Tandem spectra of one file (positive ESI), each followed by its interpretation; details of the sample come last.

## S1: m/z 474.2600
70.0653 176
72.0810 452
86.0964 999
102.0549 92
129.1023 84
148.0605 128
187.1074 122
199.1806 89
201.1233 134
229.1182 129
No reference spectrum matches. Candidate ion formulas, none certain: C25H36N3O6+ (score 0.10, explains 100%). By mass alone: 86.0964 C5H12N+, 72.0810 C4H10N+, 70.0653 C4H8N+. Often a marker: 86.0964 (leucine or isoleucine immonium), 70.0653 (proline immonium); isomers are possible. It comes off at 1.6 min.

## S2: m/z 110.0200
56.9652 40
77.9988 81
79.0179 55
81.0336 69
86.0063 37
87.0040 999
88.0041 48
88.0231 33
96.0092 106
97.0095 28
Reads as magnesium adduct ion (MgC2H4N3O+). A better scan would help confirm this. It comes off at 1.6 min.

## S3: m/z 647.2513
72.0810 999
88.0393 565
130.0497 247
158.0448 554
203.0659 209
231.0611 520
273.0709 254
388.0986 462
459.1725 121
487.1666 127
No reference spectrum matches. Formula: undetermined. By mass alone: 130.0497 C5H8NO3+, 88.0393 C3H6NO2+, 72.0810 C4H10N+. It comes off at 1.6 min.

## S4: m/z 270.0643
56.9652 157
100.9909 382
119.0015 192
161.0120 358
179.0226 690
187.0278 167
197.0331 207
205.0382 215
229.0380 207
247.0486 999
Reads as calcium adduct ion (CaC10H16NO5+). It comes off at 1.6 min.

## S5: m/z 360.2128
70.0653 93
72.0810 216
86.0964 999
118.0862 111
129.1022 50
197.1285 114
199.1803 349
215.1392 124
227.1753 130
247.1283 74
Main product ions: 199.1803 C11H23N2O+, 86.0964 C5H12N+, 72.0810 C4H10N+. Ion C16H30N3O6+, likely [M+H]+ of C16H29N3O6; structure open. It comes off at 1.6 min.
Structure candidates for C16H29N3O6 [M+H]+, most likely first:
- Ile-Ile-Asp, CCC(C)C(N)C(=O)NC(C(=O)NC(CC(=O)O)C(=O)O)C(C)CC, p=0.11
- Ile-Leu-Asp, CCC(C)C(N)C(=O)NC(CC(C)C)C(=O)NC(CC(=O)O)C(=O)O, p=0.09
- Leu-Ile-Asp, CCC(C)C(NC(=O)C(N)CC(C)C)C(=O)NC(CC(=O)O)C(=O)O, p=0.08
- Leu-Leu-Asp, CC(C)CC(N)C(=O)NC(CC(C)C)C(=O)NC(CC(=O)O)C(=O)O, p=0.06
- something else, p=0.66

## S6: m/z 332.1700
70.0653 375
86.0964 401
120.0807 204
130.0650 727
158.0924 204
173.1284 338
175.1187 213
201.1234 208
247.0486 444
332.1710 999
Tentative composition C16H22N5O3+. A better scan would help confirm this. It comes off at 1.6 min.
Structure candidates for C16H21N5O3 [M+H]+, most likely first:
- N=C(N)NCCCC(NC(=O)Cc1c[nH]c2ccccc12)C(=O)O (in silico), p=0.14
- something else, p=0.86

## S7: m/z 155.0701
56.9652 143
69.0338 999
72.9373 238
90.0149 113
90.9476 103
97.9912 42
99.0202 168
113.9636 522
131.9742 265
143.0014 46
Composition C8H11O3+; not identified further. A better scan would help confirm this. Some main peaks are unassigned, so the spectrum may be mixed. It comes off at 1.6 min.

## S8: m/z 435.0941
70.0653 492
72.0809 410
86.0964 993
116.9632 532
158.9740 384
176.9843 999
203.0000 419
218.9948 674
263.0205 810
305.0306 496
Reads as metal adduct ion. It comes off at 1.6 min.

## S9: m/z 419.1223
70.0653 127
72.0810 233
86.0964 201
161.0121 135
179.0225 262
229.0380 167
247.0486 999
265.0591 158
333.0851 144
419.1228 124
Reads as metal adduct ion. It comes off at 1.6 min.

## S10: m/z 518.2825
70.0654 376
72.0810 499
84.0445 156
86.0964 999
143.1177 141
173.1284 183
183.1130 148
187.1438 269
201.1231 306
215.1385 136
Tentative composition C22H40N5O9+. A better scan would help confirm this. It comes off at 1.7 min.

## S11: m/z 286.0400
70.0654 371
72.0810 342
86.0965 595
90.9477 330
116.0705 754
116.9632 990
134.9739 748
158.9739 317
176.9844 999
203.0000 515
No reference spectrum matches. Formula: undetermined. By mass alone: 72.0810 C4H10N+, 70.0654 C4H8N+. Often a marker: 70.0654 (proline immonium); isomers are possible. It comes off at 1.6 min.

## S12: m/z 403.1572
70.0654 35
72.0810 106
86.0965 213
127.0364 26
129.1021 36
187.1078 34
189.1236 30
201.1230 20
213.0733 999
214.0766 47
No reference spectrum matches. Formula: undetermined. By mass alone: 86.0965 C5H12N+, 72.0810 C4H10N+. Often a marker: 86.0965 (leucine or isoleucine immonium); isomers are possible. It comes off at 1.6 min.

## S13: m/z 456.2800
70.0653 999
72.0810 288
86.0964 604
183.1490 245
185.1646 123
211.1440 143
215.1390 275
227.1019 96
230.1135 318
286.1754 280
Ion C21H38N5O6+, likely [M+H]+ of C21H37N5O6; structure open. Likely class: Polypeptides. A better scan would help confirm this. It comes off at 1.7 min.

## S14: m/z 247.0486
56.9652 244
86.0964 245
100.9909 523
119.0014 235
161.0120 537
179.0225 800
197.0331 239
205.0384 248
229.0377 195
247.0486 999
Reads as calcium adduct ion (CaC8H15O6+). It comes off at 1.6 min.

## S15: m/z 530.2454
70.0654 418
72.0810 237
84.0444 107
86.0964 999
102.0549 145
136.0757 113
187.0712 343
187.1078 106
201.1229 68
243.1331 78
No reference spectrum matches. Candidate ion formulas, none certain: C20H41N3O11P+ (score 0.10, explains 96%). By mass alone: 86.0964 C5H12N+, 72.0810 C4H10N+, 70.0654 C4H8N+. Often a marker: 86.0964 (leucine or isoleucine immonium), 70.0654 (proline immonium); isomers are possible. It comes off at 1.6 min.

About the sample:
Source given for the study: environmental samples
Mass spectrometer: Q Exactive
Preparation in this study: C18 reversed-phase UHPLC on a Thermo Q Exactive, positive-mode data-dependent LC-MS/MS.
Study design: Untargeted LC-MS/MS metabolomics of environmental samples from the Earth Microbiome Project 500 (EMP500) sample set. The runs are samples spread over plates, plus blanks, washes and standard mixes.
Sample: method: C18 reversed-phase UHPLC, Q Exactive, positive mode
Project: EMP 500 Metabolomics
Tags: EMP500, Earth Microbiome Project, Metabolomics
